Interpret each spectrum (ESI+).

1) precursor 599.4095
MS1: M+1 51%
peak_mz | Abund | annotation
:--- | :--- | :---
582.4025 | 254 | 
581.3989 | 589 | C40H53O3+ loss of H2O
563.3878 | 86 | C40H51O2+ loss of 2 H2O
509.3535 | 107 | 
508.3499 | 552 | 
507.3470 | 999 | C33H47O4+ loss of C7H8
419.2945 | 116 | C29H39O2+
391.2630 | 158 | C27H35O2+
377.2472 | 107 | C26H33O2+
365.2460 | 75 | C25H33O2+
299.2001 | 73 | C20H27O2+
281.1899 | 76 | C20H25O+
223.1478 | 71 | C17H19+
222.1566 | 84 | 
221.1534 | 305 | C14H21O2+
209.1321 | 93 | C16H17+
207.1376 | 69 | C13H19O2+
203.1429 | 92 | C14H19O+
-> Best ion formula, uncertain: C40H55O4+. Eluted at 6215 s. CE 35.

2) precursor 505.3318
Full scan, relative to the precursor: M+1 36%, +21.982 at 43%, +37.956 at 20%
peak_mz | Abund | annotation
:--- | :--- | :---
469.3088 | 100 | C33H41O2+ loss of 2 H2O
436.0830 | 52 | 
423.2891 | 79 | C28H39O3+ loss of C5H6O
405.2788 | 999 | C28H37O2+
400.3734 | 65 | 
400.2584 | 74 | 
393.2425 | 106 | C26H33O3+
387.2689 | 74 | C28H35O+
381.0312 | 166 | 
337.2138 | 118 | 
334.8485 | 139 | 
323.2013 | 204 | C22H27O2+
271.1693 | 119 | C18H23O2+
269.1537 | 231 | C18H21O2+
269.1302 | 55 | 
237.0396 | 74 | 
160.2081 | 57 | 
152.9523 | 55 | 
-> Best ion formula, uncertain: C33H45O4+. Eluted at 6262 s. CE 35.

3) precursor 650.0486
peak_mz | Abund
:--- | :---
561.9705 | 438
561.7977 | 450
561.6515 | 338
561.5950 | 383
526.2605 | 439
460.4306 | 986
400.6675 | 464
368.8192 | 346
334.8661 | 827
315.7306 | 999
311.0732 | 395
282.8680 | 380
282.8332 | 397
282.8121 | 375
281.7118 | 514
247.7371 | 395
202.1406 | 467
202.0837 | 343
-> Reads as inorganic or metal-containing ion. Eluted at 6350 s. CE 35.

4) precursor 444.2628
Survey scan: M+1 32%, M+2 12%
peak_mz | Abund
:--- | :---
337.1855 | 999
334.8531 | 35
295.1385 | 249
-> Tentative formulas, best first: C19H42NO8S+, score 0.10. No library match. Eluted at 6214 s. CE 35.

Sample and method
Listed for the study as a whole: Petroselinum crispum, blank sample
Acquired on: LTQ-FT (Thermo Fisher Scientific)
This injection: tissue: shoot; organism: Petroselinum crispum; cultivar: Paramount
Project: LC-MS analysis of parsley
Accession: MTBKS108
